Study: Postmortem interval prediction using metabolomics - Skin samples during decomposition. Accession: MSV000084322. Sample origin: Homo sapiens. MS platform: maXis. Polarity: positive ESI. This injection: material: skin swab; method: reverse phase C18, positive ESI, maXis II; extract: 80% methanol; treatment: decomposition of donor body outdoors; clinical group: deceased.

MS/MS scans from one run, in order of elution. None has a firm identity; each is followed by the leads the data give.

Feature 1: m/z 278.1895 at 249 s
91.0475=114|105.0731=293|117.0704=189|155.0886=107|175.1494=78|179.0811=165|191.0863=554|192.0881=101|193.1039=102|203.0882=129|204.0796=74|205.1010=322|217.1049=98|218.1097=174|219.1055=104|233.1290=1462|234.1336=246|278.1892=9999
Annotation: Ion formula C20H24N+; adduct and structure open. This scan alone may not settle the call.

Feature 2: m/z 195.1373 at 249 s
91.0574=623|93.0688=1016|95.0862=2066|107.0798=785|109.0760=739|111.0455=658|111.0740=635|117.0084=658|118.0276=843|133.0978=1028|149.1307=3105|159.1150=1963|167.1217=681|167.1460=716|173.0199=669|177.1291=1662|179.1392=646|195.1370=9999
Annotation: Ion formula probably C12H19O2+.

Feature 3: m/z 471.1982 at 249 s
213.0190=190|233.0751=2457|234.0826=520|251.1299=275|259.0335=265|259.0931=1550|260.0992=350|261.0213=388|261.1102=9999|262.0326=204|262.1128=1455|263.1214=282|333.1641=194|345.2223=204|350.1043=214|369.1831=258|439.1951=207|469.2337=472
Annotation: Ion formula probably C24H32NaO8+. This scan alone may not settle the call.
Peak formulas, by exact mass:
259.0931 = C13H16NaO4+

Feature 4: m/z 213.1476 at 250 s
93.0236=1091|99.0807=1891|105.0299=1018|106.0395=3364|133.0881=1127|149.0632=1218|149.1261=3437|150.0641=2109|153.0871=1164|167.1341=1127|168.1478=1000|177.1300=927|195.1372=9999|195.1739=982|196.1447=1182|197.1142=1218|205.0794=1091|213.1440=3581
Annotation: Ion formula probably C12H21O3+.

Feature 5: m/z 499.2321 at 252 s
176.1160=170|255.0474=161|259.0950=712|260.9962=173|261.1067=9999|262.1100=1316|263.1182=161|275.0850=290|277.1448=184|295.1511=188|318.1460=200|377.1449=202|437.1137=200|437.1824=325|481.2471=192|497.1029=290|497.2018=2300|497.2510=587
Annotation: Ion formula C26H36NaO8+; adduct and structure open. This scan alone may not settle the call. Some main peaks are unassigned, so the spectrum may be mixed.

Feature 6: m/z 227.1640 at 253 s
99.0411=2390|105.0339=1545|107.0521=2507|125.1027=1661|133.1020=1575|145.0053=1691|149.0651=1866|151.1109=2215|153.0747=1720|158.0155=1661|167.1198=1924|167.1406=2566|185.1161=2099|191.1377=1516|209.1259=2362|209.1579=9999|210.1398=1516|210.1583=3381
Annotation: Ion formula C13H23O3+; adduct and structure open. This scan alone may not settle the call. Some main peaks are unassigned, so the spectrum may be mixed.

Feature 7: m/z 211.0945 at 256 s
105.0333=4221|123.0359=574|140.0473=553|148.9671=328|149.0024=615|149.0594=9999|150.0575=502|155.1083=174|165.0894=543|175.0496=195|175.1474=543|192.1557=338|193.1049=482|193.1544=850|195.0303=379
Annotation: Likely 2-(2-Hydroxyethoxy)ethyl benzoate, O=C(OCCOCCO)c1ccccc1 (C11H14O4, [M+H]+). Class: Benzene and substituted derivatives.
Peak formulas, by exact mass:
105.0333 = C7H5O+ benzoyl
149.0594 = C9H9O2+ (*CCOC(=O)c1ccccc1)
165.0894 = C10H13O2+ (CH2O2 lost)
Ranked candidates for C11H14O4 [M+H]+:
2-(2-Hydroxyethoxy)ethyl benzoate, O=C(OCCOCCO)c1ccccc1 0.80
none of these 0.20

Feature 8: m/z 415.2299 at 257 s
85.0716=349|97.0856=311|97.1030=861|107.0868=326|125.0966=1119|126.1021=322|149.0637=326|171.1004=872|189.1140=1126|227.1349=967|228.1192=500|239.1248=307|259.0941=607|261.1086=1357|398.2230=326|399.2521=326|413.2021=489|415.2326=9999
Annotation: Ion formula probably C21H35O8+. This ion alone may not settle the call.
